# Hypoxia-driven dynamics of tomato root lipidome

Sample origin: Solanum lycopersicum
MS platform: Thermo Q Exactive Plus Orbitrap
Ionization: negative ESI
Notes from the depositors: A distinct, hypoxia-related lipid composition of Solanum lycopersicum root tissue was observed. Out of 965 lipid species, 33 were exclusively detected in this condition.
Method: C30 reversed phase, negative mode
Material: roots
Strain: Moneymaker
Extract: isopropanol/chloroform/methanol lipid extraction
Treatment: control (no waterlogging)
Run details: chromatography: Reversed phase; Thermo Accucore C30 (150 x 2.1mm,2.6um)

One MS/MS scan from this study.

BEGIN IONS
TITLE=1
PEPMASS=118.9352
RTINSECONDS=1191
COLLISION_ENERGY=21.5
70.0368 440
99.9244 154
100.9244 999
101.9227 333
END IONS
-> Likely inorganic or metal-containing ion. The spectrum may be mixed.
